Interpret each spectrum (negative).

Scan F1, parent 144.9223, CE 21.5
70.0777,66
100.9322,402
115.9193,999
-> Likely inorganic or metal-containing ion. (p = 0.80). It comes off at 24.3 min.

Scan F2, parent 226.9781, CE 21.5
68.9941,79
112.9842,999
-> Likely inorganic or metal-containing ion. This scan alone may not settle the call. (p = 0.77). It comes off at 24.3 min.

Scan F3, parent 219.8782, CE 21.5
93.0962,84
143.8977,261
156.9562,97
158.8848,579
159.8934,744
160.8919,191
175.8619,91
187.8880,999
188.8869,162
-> Likely inorganic or metal-containing ion. (p = 0.80). It comes off at 24.3 min.

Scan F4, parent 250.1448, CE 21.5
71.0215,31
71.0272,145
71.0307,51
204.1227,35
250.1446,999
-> Likely inorganic or metal-containing ion. This scan alone may not settle the call. (p = 0.78). It comes off at 24.3 min.

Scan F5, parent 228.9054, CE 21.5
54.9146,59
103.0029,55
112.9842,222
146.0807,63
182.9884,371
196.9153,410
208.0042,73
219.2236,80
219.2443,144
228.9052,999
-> Likely inorganic or metal-containing ion. (p = 0.80). It comes off at 24.3 min.

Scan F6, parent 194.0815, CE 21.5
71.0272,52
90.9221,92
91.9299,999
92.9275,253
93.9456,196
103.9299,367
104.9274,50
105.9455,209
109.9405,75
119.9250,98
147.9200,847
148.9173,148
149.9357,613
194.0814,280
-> Likely inorganic or metal-containing ion. (p = 0.80) The spectrum may be mixed. It comes off at 24.3 min.

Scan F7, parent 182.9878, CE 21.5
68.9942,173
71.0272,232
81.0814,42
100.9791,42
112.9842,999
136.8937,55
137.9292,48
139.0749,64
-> Likely inorganic or metal-containing ion. This scan alone may not settle the call. (p = 0.78). It comes off at 24.3 min.

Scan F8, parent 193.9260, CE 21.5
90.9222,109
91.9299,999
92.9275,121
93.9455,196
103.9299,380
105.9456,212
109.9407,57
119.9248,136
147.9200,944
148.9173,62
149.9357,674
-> Likely inorganic or metal-containing ion. (p = 0.80). It comes off at 24.3 min.

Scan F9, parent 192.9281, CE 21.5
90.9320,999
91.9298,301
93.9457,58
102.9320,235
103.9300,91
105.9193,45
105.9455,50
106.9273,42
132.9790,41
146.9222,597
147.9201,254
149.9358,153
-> Likely inorganic or metal-containing ion. (p = 0.80). It comes off at 24.3 min.

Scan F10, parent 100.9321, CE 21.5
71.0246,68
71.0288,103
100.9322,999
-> Likely inorganic or metal-containing ion. This scan alone may not settle the call. (p = 0.77). It comes off at 24.3 min.

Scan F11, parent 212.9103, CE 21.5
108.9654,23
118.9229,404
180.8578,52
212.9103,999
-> Likely inorganic or metal-containing ion. This scan alone may not settle the call. (p = 0.78). It comes off at 24.4 min.

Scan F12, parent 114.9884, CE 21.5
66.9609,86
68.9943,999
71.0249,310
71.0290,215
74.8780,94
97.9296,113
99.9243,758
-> Likely inorganic or metal-containing ion. This scan alone may not settle the call. (p = 0.78) The spectrum may be mixed. It comes off at 24.4 min.

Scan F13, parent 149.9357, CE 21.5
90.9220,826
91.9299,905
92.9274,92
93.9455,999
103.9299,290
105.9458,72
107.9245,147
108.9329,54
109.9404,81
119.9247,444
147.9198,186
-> Likely inorganic or metal-containing ion. (p = 0.80). It comes off at 24.4 min.

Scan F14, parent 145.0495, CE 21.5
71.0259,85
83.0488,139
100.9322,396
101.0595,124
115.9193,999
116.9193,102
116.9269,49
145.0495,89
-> Likely inorganic or metal-containing ion. (p = 0.80) The spectrum may be mixed. It comes off at 24.4 min.

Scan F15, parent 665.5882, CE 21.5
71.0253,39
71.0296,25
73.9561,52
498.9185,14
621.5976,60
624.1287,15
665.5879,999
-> Precursor loses CO2 to 621.5976. It comes off at 24.4 min.

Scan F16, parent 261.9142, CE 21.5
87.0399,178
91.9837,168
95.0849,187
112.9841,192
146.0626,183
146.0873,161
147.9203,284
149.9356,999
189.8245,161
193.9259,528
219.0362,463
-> Likely inorganic or metal-containing ion. This scan alone may not settle the call. (p = 0.78). It comes off at 24.4 min.

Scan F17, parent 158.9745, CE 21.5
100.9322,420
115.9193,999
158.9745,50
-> Likely inorganic or metal-containing ion. (p = 0.80). It comes off at 24.4 min.

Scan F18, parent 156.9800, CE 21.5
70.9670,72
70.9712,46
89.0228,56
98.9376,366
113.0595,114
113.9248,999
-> Likely inorganic or metal-containing ion. (p = 0.80). It comes off at 24.4 min.

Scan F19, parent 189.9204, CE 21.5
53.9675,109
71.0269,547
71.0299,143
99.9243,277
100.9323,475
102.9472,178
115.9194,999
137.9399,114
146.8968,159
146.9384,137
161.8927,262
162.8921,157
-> Likely inorganic or metal-containing ion. (p = 0.80). It comes off at 24.4 min.

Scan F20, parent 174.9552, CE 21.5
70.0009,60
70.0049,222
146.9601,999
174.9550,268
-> Likely inorganic or metal-containing ion. (p = 0.80). It comes off at 24.4 min.

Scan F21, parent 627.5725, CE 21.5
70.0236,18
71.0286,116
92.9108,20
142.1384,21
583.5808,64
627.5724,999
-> Tentative composition C42H75O3-. This scan alone may not settle the call. It comes off at 24.4 min.

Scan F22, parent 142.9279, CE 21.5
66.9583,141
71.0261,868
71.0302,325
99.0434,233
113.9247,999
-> Likely inorganic or metal-containing ion. This scan alone may not settle the call. (p = 0.78). It comes off at 24.5 min.

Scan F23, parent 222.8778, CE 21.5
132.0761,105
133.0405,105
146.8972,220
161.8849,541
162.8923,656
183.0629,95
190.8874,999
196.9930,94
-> Likely inorganic or metal-containing ion. (p = 0.80). It comes off at 24.5 min.

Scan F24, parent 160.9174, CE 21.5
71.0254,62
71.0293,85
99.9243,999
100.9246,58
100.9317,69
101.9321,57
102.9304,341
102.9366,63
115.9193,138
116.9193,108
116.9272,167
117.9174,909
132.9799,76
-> Likely inorganic or metal-containing ion. (p = 0.80) The spectrum may be mixed. It comes off at 24.5 min.

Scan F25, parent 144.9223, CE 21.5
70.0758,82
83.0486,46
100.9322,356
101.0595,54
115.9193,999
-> Likely inorganic or metal-containing ion. (p = 0.80). It comes off at 24.5 min.

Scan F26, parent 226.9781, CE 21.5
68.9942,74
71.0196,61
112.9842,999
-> Likely inorganic or metal-containing ion. This scan alone may not settle the call. (p = 0.78). It comes off at 24.5 min.

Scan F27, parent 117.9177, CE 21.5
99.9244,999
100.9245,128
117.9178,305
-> Likely inorganic or metal-containing ion. This scan alone may not settle the call. (p = 0.78) The spectrum may be mixed. It comes off at 24.5 min.

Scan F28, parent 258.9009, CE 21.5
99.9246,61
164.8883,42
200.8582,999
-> Likely inorganic or metal-containing ion. This scan alone may not settle the call. (p = 0.78). It comes off at 24.5 min.

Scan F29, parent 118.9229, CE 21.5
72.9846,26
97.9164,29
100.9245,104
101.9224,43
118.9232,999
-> Likely inorganic or metal-containing ion. (p = 0.65) The spectrum may be mixed. It comes off at 24.5 min.

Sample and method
Organism or sample type: Solanum lycopersicum
MS platform: Thermo Q Exactive Plus Orbitrap
Preparation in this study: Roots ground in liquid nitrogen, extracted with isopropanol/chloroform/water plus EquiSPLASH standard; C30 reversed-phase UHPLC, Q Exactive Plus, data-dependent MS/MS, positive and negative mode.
Method: C30 reversed phase, negative mode
Treatment: control (no waterlogging)
Material: roots
Strain: Moneymaker
Extract: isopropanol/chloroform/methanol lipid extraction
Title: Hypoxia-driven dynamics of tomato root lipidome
